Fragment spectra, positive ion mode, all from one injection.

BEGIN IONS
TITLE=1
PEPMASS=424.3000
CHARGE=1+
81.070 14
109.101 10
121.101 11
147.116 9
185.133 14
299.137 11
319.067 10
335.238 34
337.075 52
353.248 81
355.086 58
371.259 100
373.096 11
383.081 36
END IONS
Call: Fragments with one fitting formula: 147.116 C11H15+, 121.101 C9H13+, 109.101 C8H13+, 81.070 C6H9+. Observed at 4.3 min.

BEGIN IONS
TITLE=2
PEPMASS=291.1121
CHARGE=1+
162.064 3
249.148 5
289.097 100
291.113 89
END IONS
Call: Ion formula probably C18H15N2O2+. This scan alone may not settle the call. Observed at 4.4 min.

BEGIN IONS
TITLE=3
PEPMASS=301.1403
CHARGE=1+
107.049 5 C7H7O+ (loss of C9H15NaO3)
108.052 4
109.101 5 C8H13+ (loss of C8H9NaO4)
121.101 3 C9H13+ (loss of C7H9NaO4)
123.117 3 C9H15+ (loss of C7H7NaO4)
133.065 5 C9H9O+ (loss of C7H13NaO3)
133.101 7 C10H13+ (loss of C6H9NaO4)
134.068 6
147.117 8 C11H15+ (loss of C5H7NaO4)
161.132 3 C12H17+ (loss of C4H5NaO4)
173.133 4 C13H17+ (loss of C3H5NaO4)
199.148 5 C15H19+ (loss of CH3NaO4)
255.211 22
301.141 100 C16H22NaO4+ precursor
END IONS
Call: Ion C16H22NaO4+, likely [M+Na]+ of C16H22O4; structure open. (p = 0.80). Observed at 4.3 min.

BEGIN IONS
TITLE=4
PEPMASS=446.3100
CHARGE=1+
75.027 100 C3H7S+
81.070 11 C6H9+
92.053 28 C3H10NS+
95.086 11 C7H11+
107.085 10 C8H11+
145.101 11 C11H13+
147.117 11 C11H15+
174.095 23 C8H16NOS+
199.148 13 C15H19+
213.164 17 C16H21+
337.253 27 C24H33O+ (loss of C3H11NOS)
428.298 53 C27H42NOS+ (loss of H2O)
429.301 13
446.309 15 C27H44NO2S+ precursor
END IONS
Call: Tentatively CSCCNC(=O)CCC(C)C1CCC2C3C(O)CC4CC(O)CCC4(C)C3CC(O)C12C or a related isomer (C27H47NO4S, [M+H-2H2O]+). (p = 0.51). Observed at 4.6 min.
Chance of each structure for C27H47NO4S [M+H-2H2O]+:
- CSCCNC(=O)CCC(C)C1CCC2C3C(O)CC4CC(O)CCC4(C)C3CC(O)C12C: 0.38
- not listed: 0.62

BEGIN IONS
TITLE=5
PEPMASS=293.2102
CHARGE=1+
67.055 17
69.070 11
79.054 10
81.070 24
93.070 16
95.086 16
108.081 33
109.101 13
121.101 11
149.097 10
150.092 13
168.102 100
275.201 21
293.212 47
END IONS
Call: Composition C18H29O3+; not identified further. Observed at 4.3 min.

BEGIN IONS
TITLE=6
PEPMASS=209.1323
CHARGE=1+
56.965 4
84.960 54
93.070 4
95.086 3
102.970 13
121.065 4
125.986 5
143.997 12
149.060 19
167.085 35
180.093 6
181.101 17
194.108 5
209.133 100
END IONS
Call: Probably not a sample metabolite as such: calcium adduct ion, CaC10H21N2+. (p = 0.58). Observed at 4.1 min.

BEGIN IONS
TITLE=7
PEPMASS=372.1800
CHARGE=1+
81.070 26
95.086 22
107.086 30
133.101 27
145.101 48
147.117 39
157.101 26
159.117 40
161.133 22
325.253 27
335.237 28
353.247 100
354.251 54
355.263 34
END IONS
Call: Fragments with one fitting formula: 161.133 C12H17+, 159.117 C12H15+, 157.101 C12H13+, 147.117 C11H15+, 145.101 C11H13+, 133.101 C10H13+, 107.086 C8H11+, 95.086 C7H11+, 81.070 C6H9+. Observed at 4.1 min.

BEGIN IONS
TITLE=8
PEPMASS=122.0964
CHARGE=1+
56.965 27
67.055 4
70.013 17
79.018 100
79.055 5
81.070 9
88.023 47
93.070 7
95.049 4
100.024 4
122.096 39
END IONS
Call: Composition C8H12N+; not identified further. This scan alone may not settle the call. Some main peaks are unassigned, so the spectrum may be mixed. Observed at 4.1 min.

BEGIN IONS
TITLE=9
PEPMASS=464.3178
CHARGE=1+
75.027 100 C3H7S+
92.053 23 C3H10NS+
95.086 13 C7H11+
105.070 8 C8H9+
107.085 8 C8H11+
121.101 12 C9H13+
133.101 8 C10H13+
147.117 8 C11H15+
159.117 9 C12H15+
199.149 9 C15H19+
319.243 10 C24H31+ (loss of C3H15NO3S)
337.252 28 C24H33O+ (loss of C3H13NO2S)
428.297 34 C27H42NOS+ (loss of 2 H2O)
446.307 11
END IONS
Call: Ion formula probably C27H46NO3S+. Likely class: Steroids and steroid derivatives. (p = 0.89). Observed at 4.5 min.

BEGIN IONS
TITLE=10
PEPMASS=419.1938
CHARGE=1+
81.070 3
121.101 3
133.102 3
148.074 18 C7H11NNaO+
188.069 4 C9H11NNaO2+
269.163 3
276.099 4 C16H15NNaO2+ (loss of C7H13NO2)
294.110 100 C16H17NNaO3+ (loss of C7H11NO)
295.115 9
295.146 3
302.793 3
313.152 55 C16H22N2NaO3+ (loss of C7H6O)
365.248 4
419.194 67 C23H28N2NaO4+ precursor
END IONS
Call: Ion C23H28N2NaO4+, likely [M+Na]+ of C23H28N2O4; structure open. (p = 0.80). Observed at 4.5 min.

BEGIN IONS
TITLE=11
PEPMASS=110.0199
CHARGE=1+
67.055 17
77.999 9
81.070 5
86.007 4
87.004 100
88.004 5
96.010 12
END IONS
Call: Unknown. Observed at 4.5 min.

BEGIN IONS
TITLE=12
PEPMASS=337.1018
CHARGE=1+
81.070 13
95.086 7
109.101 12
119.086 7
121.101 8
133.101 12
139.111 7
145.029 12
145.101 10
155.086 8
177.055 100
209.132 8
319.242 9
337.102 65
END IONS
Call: Fragments with one fitting formula: 155.086 C12H11+, 145.101 C11H13+, 133.101 C10H13+, 121.101 C9H13+, 119.086 C9H11+, 109.101 C8H13+, 95.086 C7H11+, 81.070 C6H9+. Tentative formulas, best first: C15H17N2O7+ (score 0.19, explains 78%). Observed at 4.5 min.

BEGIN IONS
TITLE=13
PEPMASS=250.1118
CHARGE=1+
69.070 14 C5H9+ (loss of C6H7N5S)
81.070 2
95.085 2
134.046 4
163.112 2
182.050 100 C6H8N5S+ (loss of C5H8)
194.050 16 C7H8N5S+ (loss of C4H8)
209.117 3
250.112 52 C11H16N5S+ precursor
END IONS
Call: [M+H]+ of C11H15N5S; best candidate, uncertain: N-(3-methylbut-2-enyl)-2-methylsulfanyl-7H-purin-6-amine, CSc1nc(NCC=C(C)C)c2[nH]cnc2n1. (p = 0.60). Observed at 4.2 min.
Chance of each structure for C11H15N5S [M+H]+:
- N-(3-methylbut-2-enyl)-2-methylsulfanyl-7H-purin-6-amine, CSc1nc(NCC=C(C)C)c2[nH]cnc2n1: 0.60
- not listed: 0.40

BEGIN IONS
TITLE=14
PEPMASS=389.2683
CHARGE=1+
81.070 16 C6H9+
95.086 31 C7H11+
107.086 17 C8H11+
119.086 21 C9H11+
133.101 16 C10H13+
157.101 19 C12H13+
159.117 18 C12H15+
211.148 27 C16H19+ (loss of C8H18O4)
229.158 16 C16H21O+ (loss of C8H16O3)
247.169 17 C16H23O2+ (loss of C8H14O2)
335.237 41 C24H31O+ (loss of 3 H2O)
353.247 100 C24H33O2+ (loss of 2 H2O)
371.258 59 C24H35O3+ (loss of H2O)
389.270 24 C24H37O4+ precursor
END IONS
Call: [M+H-2H2O]+ of C24H40O6; probably CC(CCC(=O)O)C1CCC2C3C(O)C(O)C4CC(O)CCC4(C)C3CC(O)C12C or a near isomer. Likely class: Steroids and steroid derivatives. (p = 0.83). Observed at 4.3 min.
Chance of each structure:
- 3beta,7alpha,12alpha-Trihydroxychol-5-en-24-oic Acid, CC(CCC(=O)O)C1CCC2C3C(O)C=C4CC(O)CCC4(C)C3CC(O)C12C as [M+H-H2O]+: 0.11
- CC(CCC(=O)O)C1CCC2C3C(O)C(O)C4CC(O)CCC4(C)C3CC(O)C12C as [M+H-2H2O]+: 0.05
- CC(CCC(=O)O)C1CCC2C3C(=O)C(O)C4CC(O)CCC4(C)C3CCC12C as [M+H-H2O]+: 0.04
- not listed: 0.80

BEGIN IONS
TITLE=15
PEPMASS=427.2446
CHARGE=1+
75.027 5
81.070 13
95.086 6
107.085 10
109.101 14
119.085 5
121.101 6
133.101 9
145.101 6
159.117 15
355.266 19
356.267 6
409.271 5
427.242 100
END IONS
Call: Fragments with one fitting formula: 159.117 C12H15+, 145.101 C11H13+, 133.101 C10H13+, 121.101 C9H13+, 119.085 C9H11+, 109.101 C8H13+, 107.085 C8H11+, 95.086 C7H11+, 81.070 C6H9+. Tentative formulas, best first: C22H39N2O2S2+ (score 0.18, explains 87%). Observed at 4.5 min.

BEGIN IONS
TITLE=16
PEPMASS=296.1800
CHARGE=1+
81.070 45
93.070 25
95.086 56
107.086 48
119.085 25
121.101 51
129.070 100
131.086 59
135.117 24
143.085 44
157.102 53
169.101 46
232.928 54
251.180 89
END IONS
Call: Fragments with one fitting formula: 135.117 C10H15+, 131.086 C10H11+, 121.101 C9H13+, 119.085 C9H11+, 107.086 C8H11+, 95.086 C7H11+, 93.070 C7H9+, 81.070 C6H9+. Tentative formulas, best first: C20H23FN+ (score 0.14, explains 80%). Observed at 4.3 min.

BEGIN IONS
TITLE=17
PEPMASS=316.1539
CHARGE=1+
81.070 18 C6H9+
107.049 70 C7H7O+
107.086 18 C8H11+
133.065 100 C9H9O+ (loss of C9H13NO3)
147.080 19 C10H11O+ (loss of C8H11NO3)
159.117 30 C12H15+ (loss of C6H7NO4)
227.143 18 C16H19O+ (loss of C2H3NO3)
253.195 19
263.107 27 C18H15O2+ (loss of 2 H2O + NH3)
269.190 38
270.194 18
271.206 30
281.117 34 C18H17O3+ (loss of H2O + NH3)
299.127 24 C18H19O4+ (loss of NH3)
END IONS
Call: [M+NH4]+ of C18H18O4; best candidate, uncertain: Enterolactone, O=C1OCC(Cc2cccc(O)c2)C1Cc1cccc(O)c1. (p = 0.52). Observed at 4.3 min.
Chance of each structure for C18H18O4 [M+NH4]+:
- Enterolactone, O=C1OCC(Cc2cccc(O)c2)C1Cc1cccc(O)c1: 0.52
- not listed: 0.48

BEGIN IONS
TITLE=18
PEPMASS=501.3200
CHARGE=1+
60.018 3
86.965 3
95.085 4 C7H11+
105.070 3 C8H9+
111.928 3
213.163 4
483.311 11 C30H43O5+ (loss of H2O)
501.324 100 C30H45O6+ precursor
END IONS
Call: Ion formula probably C30H45O6+. (p = 0.65). Observed at 4.4 min.
Chance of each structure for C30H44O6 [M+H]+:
- C=C1CCCC2CC=CC(CC=CC(=O)OC(C(O)C=CC3CCCC(C)C3)CC3OC3C(O)C1)O2: 0.17
- CC1(C)CCC(=O)C(C)(C2C(O)CC3(C)C4CC=C5C(CC(=O)C(O)C5(C)C)C4(C)C(=O)CC23C)O1: 0.05
- not listed: 0.78

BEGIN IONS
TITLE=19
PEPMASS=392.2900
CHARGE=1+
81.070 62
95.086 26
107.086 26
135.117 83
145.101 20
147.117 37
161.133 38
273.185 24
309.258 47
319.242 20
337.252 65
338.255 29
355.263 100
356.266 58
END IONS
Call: Tentative formulas, best first: C22H38N3O3+ (score 0.89, explains 84%). The first would be C22H37N3O3 as [M+H]+. Under C22H38N3O3+: main product ions: 273.185 C18H25O2+, 161.133 C12H17+, 147.117 C11H15+, 145.101 C11H13+, 135.117 C10H15+, 107.086 C8H11+, 95.086 C7H11+, 81.070 C6H9+. Observed at 4.4 min.

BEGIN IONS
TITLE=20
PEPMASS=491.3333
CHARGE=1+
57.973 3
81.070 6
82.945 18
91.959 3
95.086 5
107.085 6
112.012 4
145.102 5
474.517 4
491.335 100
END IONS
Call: Ion formula probably C27H48NaO6+. Another ion of the same compound would help confirm this. Observed at 4.4 min.

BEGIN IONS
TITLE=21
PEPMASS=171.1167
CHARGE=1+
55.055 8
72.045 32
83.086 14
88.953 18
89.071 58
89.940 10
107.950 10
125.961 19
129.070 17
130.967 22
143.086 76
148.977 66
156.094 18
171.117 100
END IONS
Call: Composition C13H15+; not identified further. This scan alone may not settle the call. Observed at 4.4 min.

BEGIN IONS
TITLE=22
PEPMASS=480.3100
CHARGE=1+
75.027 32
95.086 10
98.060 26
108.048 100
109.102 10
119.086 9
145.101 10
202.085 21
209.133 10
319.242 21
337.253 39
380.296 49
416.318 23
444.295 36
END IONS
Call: Fragments with one fitting formula: 145.101 C11H13+, 119.086 C9H11+, 109.102 C8H13+, 98.060 C5H8NO+, 95.086 C7H11+. Observed at 4.3 min.

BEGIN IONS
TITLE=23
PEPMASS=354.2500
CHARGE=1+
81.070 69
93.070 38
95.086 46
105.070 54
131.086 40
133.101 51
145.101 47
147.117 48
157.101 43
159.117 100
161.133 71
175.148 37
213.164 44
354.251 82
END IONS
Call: Fragments with one fitting formula: 161.133 C12H17+, 159.117 C12H15+, 157.101 C12H13+, 147.117 C11H15+, 145.101 C11H13+, 133.101 C10H13+, 131.086 C10H11+, 105.070 C8H9+, 95.086 C7H11+, 93.070 C7H9+, 81.070 C6H9+. Observed at 4.3 min.

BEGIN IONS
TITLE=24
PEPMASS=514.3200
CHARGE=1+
81.070 4
107.086 4 C8H11+
124.043 100 C3H10NO2S+
145.101 4 C11H13+
147.117 10 C11H15+
159.117 5 C12H15+
180.102 5 C10H14NO2+
206.085 36 C8H16NO3S+
209.132 4
253.195 4
319.242 16 C24H31+ (loss of C3H17NO6S)
337.252 37 C24H33O+ (loss of C3H15NO5S)
460.291 17
496.308 13 C27H46NO5S+ (loss of H2O)
END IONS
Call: Tentatively CC(CCC(=O)NCCS(C)(=O)=O)C1CCC2C3C(O)CC4CC(O)CCC4(C)C3CC(O)C12C or a related isomer (C27H47NO6S, [M+H]+). Likely class: Steroids and steroid derivatives. (p = 0.52). Observed at 4.1 min.
Chance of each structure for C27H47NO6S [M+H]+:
- CC(CCC(=O)NCCS(C)(=O)=O)C1CCC2C3C(O)CC4CC(O)CCC4(C)C3CC(O)C12C: 0.25
- CC(CCC(=O)NCCS(C)(=O)=O)C1CCC2C3C(O)C(O)C4CC(O)CCC4(C)C3CCC12C (in silico): 0.06
- not listed: 0.69

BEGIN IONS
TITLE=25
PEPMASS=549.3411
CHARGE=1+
227.154 3
299.175 43 C18H23N2O2+
300.183 100 C18H24N2O2+•
301.186 10
424.261 6
425.268 10
549.342 25 C32H45N4O4+ precursor
END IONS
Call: Ion formula probably C32H45N4O4+. This scan alone may not settle the call. (p = 0.76). Observed at 4.3 min.

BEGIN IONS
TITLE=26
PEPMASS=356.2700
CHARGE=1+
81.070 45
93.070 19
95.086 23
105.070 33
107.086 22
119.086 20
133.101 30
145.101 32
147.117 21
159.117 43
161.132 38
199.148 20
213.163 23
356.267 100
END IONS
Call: Fragments with one fitting formula: 161.132 C12H17+, 159.117 C12H15+, 147.117 C11H15+, 145.101 C11H13+, 133.101 C10H13+, 119.086 C9H11+, 107.086 C8H11+, 105.070 C8H9+, 95.086 C7H11+, 93.070 C7H9+, 81.070 C6H9+. Tentative formulas, best first: C22H34N3O+ (score 0.24, explains 96%). Observed at 4.3 min.

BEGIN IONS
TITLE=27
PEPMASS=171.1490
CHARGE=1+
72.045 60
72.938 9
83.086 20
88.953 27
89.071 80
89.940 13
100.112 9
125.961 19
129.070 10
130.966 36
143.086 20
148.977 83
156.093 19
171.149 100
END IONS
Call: Ion formula probably C9H19N2O+. Observed at 4.5 min.

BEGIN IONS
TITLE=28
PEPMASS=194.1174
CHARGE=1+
58.066 18 C3H8N+ (loss of C8H8O2)
71.952 19
107.049 4 C7H7O+ (loss of C4H9NO)
107.086 2
111.968 8
112.978 7
129.979 4
130.989 8
133.101 3 C10H13+ (loss of CH3NO2)
135.044 59 C8H7O2+ (loss of C3H9N)
135.117 3 C10H15+ (loss of CHNO2)
136.047 2
147.117 9
194.118 100 C11H16NO2+ precursor
END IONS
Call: Ion C11H16NO2+, likely [M]+ of C11H16NO2; structure open. (p = 0.80). Observed at 4.2 min.
Chance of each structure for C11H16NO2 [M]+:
- (4-carboxyphenyl)methyl-trimethylazanium, C[N+](C)(C)Cc1ccc(C(=O)O)cc1: 0.48
- (3-carboxyphenyl)methyl-trimethylazanium, C[N+](C)(C)Cc1cccc(C(=O)O)c1: 0.03
- not listed: 0.49

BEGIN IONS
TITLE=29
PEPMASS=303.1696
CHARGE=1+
109.101 3
124.076 5 C7H10NO+ (loss of C10H13NO2)
148.076 7 C9H10NO+ (loss of C8H13NO2)
166.086 15 C9H12NO2+ (loss of C8H11NO)
180.102 5 C10H14NO2+ (loss of C7H9NO)
226.122 3
228.124 3
230.142 5
243.149 95 C15H19N2O+ (loss of C2H4O2)
244.153 5
256.214 4
267.149 3
285.159 4 C17H21N2O2+ (loss of H2O)
303.169 100 C17H23N2O3+ precursor
END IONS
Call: Tentatively CCC1=C(C)C(=O)NC1=Cc1[nH]c(C)c(CCC(=O)O)c1C or a related isomer (C17H22N2O3, [M+H]+). Likely class: Tetrapyrroles and derivatives. (p = 0.52). Observed at 4.5 min.
Chance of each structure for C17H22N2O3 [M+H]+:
- CCC1=C(C)C(=O)NC1=Cc1[nH]c(C)c(CCC(=O)O)c1C: 0.29
- CCC1=C(CC)C(=Cc2[nH]cc(CCC(=O)O)c2C)NC1=O: 0.05
- CCC1=C(C)C(=O)NC1=Cc1cc(C)c(CCCC(=O)O)[nH]1: 0.04
- not listed: 0.62

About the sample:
Sample origin: Rattus norvegicus
Acquired on: Q Exactive
Study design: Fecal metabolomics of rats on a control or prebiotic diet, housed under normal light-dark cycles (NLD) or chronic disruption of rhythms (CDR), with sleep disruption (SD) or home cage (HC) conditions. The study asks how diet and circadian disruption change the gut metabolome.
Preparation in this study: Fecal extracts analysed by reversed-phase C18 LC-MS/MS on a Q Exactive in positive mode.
Run details: treatment: control diet; material: feces; setting: chronic disruption of rhythms
Title: ONR Primary - Rat - fecal
